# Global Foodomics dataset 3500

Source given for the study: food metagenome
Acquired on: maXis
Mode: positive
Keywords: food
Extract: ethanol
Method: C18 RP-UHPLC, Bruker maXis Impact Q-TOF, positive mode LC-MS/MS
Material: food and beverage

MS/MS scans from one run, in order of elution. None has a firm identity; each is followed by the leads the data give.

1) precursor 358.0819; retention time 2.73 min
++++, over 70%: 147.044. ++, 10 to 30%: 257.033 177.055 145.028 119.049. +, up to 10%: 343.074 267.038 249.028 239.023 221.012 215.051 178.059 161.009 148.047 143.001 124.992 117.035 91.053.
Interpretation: Unassigned.

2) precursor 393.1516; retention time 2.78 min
++++, over 70%: 216.088 [C10H10N5O+]. +++, 30 to 70%: 300.108 [C14H14N5O3+ (loss of C2H7NO3)] 240.087 [C12H10N5O+]. ++, 10 to 30%: 246.098 [C11H12N5O2+] 230.103 [C11H12N5O+] 217.090. +, up to 10%: 393.152 [precursor] 361.124 [C15H17N6O5+ (loss of CH4O)] 301.113 272.111 268.082 258.097 241.086 204.087.
Interpretation: Tentatively COC(=O)NC(C(=O)OC)C(O)Cc1c(C)nc2n(C)c3nc[nH]c3c(=O)n12 (C16H20N6O6, [M+H]+).
Ranked candidates for C16H20N6O6 [M+H]+: 0.67 COC(=O)NC(C(=O)OC)C(O)Cc1c(C)nc2n(C)c3nc[nH]c3c(=O)n12; 0.03 COC(=O)NC(CC(O)c1c(C)nc2n(C)c3nc[nH]c3c(=O)n12)C(=O)OC (in silico); 0.30 something else

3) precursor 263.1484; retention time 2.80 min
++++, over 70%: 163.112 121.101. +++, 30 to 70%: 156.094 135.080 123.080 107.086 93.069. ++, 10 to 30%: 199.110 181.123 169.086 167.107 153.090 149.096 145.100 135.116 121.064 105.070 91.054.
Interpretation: Tentative formulas, best first: C12H23O6+ (score 0.77, explains 82%). The first would be C12H22O6 as [M+H]+. Assuming C12H23O6+: fragments: 169.086 C9H13O3+, 167.107 C10H15O2+, 163.112 C11H15O+, 153.090 C9H13O2+, 149.096 C10H13O+, 145.100 C11H13+, 135.116 C10H15+, 135.080 C9H11O+, 123.080 C8H11O+, 121.101 C9H13+, 121.064 C8H9O+, 107.086 C8H11+, 105.070 C8H9+, 93.069 C7H9+, 91.054 C7H7+.

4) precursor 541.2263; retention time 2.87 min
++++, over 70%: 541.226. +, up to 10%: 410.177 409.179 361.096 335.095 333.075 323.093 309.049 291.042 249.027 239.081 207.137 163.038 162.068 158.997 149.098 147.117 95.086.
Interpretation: Composition C24H38NaO12+; not identified further. This scan alone may not settle the call.

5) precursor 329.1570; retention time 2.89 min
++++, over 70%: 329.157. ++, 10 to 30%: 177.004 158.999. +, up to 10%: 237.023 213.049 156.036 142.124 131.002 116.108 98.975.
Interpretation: Composition C14H26NaO7+; not identified further. Another ion of the same compound would help confirm this.

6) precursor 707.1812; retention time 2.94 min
++++, over 70%: 323.055 [C18H11O6+]. ++, 10 to 30%: 324.058 295.060 [C17H11O5+]. +, up to 10%: 325.060 297.077 296.064.
Interpretation: Ion formula probably C32H35O18+.

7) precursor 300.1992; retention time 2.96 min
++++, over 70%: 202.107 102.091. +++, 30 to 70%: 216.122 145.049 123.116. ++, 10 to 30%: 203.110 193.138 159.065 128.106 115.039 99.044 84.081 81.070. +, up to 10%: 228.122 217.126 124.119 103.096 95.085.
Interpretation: Likely magnesium adduct ion: MgC12H31NO4Na+.

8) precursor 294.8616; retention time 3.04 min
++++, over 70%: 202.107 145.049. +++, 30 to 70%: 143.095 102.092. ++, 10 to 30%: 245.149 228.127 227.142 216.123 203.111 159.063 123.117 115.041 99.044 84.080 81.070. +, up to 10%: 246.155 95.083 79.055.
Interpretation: Small ions: 81.070 C6H9+.
